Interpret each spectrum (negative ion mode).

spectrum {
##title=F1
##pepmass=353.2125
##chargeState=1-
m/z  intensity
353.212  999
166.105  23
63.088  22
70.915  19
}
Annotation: Best ion formula, uncertain: C23H29O3-. This scan alone may not settle the call. Retention time: 1379 s. CE 21.5.

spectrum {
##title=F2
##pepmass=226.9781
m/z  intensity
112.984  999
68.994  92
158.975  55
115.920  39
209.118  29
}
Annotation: Reads as inorganic or metal-containing ion. Retention time: 1380 s. CE 21.5.

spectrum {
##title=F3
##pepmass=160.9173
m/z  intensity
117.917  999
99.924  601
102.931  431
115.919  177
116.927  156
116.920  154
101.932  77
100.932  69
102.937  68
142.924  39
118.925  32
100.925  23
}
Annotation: Reads as inorganic or metal-containing ion. The spectrum may be mixed. Retention time: 1380 s. CE 21.5.

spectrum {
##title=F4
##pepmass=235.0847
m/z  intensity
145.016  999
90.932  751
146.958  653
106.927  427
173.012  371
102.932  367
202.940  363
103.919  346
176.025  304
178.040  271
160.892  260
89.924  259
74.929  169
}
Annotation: Reads as inorganic or metal-containing ion. This scan alone may not settle the call. Retention time: 1381 s. CE 21.5.

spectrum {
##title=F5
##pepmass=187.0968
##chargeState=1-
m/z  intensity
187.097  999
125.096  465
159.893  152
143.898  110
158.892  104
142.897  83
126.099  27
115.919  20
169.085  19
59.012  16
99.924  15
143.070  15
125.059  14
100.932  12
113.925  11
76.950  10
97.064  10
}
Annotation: Reads as inorganic or metal-containing ion. This scan alone may not settle the call. Retention time: 1381 s. CE 21.5.

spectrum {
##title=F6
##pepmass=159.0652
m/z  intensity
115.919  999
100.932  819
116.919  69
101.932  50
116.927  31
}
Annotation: Reads as inorganic or metal-containing ion. The spectrum may be mixed. Retention time: 1382 s. CE 21.5.

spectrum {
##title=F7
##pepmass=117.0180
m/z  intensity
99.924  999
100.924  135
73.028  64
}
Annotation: Reads as inorganic or metal-containing ion. The spectrum may be mixed. Retention time: 1382 s. CE 21.5.

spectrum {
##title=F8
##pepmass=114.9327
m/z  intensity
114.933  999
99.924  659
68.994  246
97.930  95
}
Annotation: Reads as inorganic or metal-containing ion. This scan alone may not settle the call. Retention time: 1383 s. CE 21.5.

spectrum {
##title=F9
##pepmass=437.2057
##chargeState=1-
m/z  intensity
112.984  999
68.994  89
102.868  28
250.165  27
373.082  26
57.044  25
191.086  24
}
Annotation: Best ion formula, uncertain: C23H30N2NaO5-. This ion alone may not settle the call. Retention time: 1384 s. CE 21.5.

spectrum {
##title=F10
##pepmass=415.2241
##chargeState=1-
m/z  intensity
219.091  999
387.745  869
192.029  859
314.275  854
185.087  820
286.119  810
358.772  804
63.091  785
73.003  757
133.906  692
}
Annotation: Best ion formula, uncertain: C23H31N2O5-. Much of the strong signal is not assigned to this ion. Retention time: 1384 s. CE 21.5.

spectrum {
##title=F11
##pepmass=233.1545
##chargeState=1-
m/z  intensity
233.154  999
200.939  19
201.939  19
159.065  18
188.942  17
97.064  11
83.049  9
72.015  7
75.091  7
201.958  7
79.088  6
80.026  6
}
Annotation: Reads as inorganic or metal-containing ion. This scan alone may not settle the call. Retention time: 1385 s. CE 21.5.

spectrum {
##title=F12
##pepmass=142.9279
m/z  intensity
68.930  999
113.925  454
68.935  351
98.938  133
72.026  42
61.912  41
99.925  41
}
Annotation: Reads as inorganic or metal-containing ion. Retention time: 1385 s. CE 21.5.

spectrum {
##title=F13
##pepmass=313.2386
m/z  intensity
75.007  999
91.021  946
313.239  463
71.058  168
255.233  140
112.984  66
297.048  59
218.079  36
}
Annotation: C18H33O4-; most likely C18H34O4 as [M-H]-. No structure assigned. Much of the strong signal is not assigned to this ion. Retention time: 1387 s. CE 21.5.

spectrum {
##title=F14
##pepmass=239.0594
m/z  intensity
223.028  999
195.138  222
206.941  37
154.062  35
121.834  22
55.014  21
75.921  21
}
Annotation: Formula candidates: C11H12ClN2O2- 0.30; C8H15O6S- 0.10. Retention time: 1387 s. CE 21.5.

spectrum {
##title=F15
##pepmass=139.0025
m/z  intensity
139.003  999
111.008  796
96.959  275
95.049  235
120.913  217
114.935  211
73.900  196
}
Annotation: Reads as inorganic or metal-containing ion. This scan alone may not settle the call. Retention time: 1387 s. CE 21.5.

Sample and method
Sample origin: Solanum lycopersicum
Instrument: Thermo Q Exactive Plus Orbitrap
Study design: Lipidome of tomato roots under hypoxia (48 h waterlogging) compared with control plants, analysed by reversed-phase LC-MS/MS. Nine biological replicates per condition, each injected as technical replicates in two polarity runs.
Sample: method: C30 reversed phase, negative mode; treatment: control (no waterlogging); strain: Moneymaker; material: roots; extract: isopropanol/chloroform/methanol lipid extraction
Dataset: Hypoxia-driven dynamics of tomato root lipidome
